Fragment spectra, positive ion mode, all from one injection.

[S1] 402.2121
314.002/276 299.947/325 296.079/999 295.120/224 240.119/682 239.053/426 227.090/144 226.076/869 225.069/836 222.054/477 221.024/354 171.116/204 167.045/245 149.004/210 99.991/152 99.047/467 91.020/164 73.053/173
Likely siloxane background ion. This scan alone may not settle the call. Elutes at 3583 s.

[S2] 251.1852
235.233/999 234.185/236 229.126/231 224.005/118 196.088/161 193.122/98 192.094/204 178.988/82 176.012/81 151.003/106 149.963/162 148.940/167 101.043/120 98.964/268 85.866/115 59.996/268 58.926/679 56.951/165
Ion formula probably C12H27O5+. Another ion of the same compound would help confirm this. Some main peaks are unassigned, so the spectrum may be mixed. Elutes at 3583 s.

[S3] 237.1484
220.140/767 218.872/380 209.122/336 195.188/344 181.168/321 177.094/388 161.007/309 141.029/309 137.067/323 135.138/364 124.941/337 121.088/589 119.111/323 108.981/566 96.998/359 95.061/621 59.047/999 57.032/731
No formula scored well. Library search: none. Elutes at 3583 s.

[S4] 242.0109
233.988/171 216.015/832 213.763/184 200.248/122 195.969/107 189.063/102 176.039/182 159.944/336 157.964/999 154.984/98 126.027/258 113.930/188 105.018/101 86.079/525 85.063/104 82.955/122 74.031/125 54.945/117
Neutral losses: C2H6O to 195.969. No formula scored well. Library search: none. Elutes at 3583 s.

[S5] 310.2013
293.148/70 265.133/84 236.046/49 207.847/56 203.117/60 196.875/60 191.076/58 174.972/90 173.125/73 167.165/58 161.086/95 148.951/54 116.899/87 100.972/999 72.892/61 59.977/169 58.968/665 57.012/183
Ion formula probably C17H28NO4+. This scan alone may not settle the call. Some main peaks are unassigned, so the spectrum may be mixed. Elutes at 3583 s.

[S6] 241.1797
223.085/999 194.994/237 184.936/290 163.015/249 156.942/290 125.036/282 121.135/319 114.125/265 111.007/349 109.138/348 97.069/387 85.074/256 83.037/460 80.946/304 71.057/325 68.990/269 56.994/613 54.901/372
Neutral losses: C5H8O4 to 109.138. No formula scored well. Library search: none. Elutes at 3583 s.

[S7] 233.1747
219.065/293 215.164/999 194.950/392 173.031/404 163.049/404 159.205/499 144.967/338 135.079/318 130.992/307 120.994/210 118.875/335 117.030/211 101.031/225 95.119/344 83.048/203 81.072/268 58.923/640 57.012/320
Ion formula probably C12H25O4+. Some main peaks are unassigned, so the spectrum may be mixed. Elutes at 3583 s.

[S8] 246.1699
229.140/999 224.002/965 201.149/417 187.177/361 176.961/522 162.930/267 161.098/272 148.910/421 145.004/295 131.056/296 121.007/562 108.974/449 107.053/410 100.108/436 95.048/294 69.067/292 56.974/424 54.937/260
Ion formula probably C12H24NO4+. Some main peaks are unassigned, so the spectrum may be mixed. Elutes at 3584 s.

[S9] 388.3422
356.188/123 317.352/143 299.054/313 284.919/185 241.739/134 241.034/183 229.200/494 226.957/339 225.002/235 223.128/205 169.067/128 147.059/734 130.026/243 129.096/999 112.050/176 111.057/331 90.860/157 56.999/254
Ion formula probably C22H46NO4+. Some main peaks are unassigned, so the spectrum may be mixed. Elutes at 3584 s.

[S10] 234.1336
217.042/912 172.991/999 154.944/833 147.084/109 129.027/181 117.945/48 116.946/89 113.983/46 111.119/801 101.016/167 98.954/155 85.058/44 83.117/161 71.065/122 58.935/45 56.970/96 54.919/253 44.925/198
Ion formula probably C10H20NO5+. Some main peaks are unassigned, so the spectrum may be mixed. Elutes at 3584 s.

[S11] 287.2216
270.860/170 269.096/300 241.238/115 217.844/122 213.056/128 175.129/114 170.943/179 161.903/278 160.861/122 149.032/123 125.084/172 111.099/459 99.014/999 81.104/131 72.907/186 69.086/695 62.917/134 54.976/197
No formula scored well. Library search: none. Elutes at 3584 s.

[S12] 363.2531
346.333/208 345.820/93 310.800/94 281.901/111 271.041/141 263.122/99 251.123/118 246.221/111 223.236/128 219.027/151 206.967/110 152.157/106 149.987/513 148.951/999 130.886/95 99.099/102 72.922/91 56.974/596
Ion formula probably C22H35O4+. Some main peaks are unassigned, so the spectrum may be mixed. Elutes at 3584 s.

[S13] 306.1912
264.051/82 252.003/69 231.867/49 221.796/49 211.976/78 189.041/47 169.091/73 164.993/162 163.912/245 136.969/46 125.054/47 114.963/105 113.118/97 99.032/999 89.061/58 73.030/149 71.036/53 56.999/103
Ion formula probably C14H28NO6+. This scan alone may not settle the call. Elutes at 3584 s.

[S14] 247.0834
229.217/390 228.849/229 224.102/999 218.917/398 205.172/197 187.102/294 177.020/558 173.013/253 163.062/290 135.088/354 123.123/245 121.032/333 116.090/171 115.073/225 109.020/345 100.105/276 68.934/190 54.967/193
No formula scored well. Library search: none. Elutes at 3584 s.

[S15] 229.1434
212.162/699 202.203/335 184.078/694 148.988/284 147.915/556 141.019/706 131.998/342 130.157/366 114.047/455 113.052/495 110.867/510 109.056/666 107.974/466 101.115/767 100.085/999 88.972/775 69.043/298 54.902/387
Ion formula probably C12H21O4+. Another ion of the same compound would help confirm this. Some main peaks are unassigned, so the spectrum may be mixed. Elutes at 3585 s.

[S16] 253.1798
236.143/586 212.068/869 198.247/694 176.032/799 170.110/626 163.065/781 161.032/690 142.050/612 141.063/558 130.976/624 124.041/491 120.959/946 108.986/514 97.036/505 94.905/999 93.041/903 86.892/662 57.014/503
No formula scored well. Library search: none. Elutes at 3585 s.

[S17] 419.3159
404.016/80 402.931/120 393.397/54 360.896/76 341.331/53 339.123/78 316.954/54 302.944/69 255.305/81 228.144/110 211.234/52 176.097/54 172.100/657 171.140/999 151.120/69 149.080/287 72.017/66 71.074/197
Ion formula probably C26H43O4+. Some main peaks are unassigned, so the spectrum may be mixed. Elutes at 3585 s.

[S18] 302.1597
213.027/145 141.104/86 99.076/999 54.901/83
Ion formula probably C14H24NO6+. This scan alone may not settle the call. Some main peaks are unassigned, so the spectrum may be mixed. Elutes at 3585 s.

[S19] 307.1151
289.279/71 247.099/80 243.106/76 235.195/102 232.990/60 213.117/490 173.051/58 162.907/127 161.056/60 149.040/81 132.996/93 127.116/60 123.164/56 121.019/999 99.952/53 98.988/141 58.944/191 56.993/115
Ion formula probably C14H20NaO6+. Another ion of the same compound would help confirm this. Some main peaks are unassigned, so the spectrum may be mixed. Elutes at 3586 s.

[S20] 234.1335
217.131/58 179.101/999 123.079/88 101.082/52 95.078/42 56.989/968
Ion formula probably C10H20NO5+. This scan alone may not settle the call. Some main peaks are unassigned, so the spectrum may be mixed. Elutes at 3586 s.

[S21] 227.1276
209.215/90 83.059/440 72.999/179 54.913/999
The ion is C12H19O4+. This scan alone may not settle the call. Some main peaks are unassigned, so the spectrum may be mixed. Elutes at 3586 s.

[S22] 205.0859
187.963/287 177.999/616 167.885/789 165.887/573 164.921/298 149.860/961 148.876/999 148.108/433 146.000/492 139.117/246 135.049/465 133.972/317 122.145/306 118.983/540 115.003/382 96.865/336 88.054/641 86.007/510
No formula scored well. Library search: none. Elutes at 3586 s.

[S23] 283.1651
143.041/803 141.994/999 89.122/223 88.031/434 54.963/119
Ion formula probably C14H23N2O4+. This scan alone may not settle the call. Some main peaks are unassigned, so the spectrum may be mixed. Elutes at 3587 s.

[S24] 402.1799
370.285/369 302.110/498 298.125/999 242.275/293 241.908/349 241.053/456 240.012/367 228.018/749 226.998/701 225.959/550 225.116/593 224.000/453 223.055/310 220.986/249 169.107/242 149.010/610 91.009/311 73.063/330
No formula scored well. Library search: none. Elutes at 3587 s.

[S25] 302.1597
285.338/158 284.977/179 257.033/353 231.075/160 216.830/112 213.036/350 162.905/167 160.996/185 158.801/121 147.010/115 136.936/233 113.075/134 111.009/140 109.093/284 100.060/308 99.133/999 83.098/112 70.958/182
Ion formula probably C14H24NO6+. This scan alone may not settle the call. Some main peaks are unassigned, so the spectrum may be mixed. Elutes at 3587 s.

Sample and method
Species: Homo sapiens
Acquired on: Orbitrap Eclipse
Study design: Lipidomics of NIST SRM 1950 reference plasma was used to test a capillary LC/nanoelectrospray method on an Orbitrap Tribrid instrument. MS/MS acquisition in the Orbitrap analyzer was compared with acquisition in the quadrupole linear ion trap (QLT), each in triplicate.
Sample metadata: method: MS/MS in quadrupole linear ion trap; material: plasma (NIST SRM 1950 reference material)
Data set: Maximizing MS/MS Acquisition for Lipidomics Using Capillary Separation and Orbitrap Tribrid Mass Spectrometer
Keywords: lipidomics, nanoLC, tribrid instrument
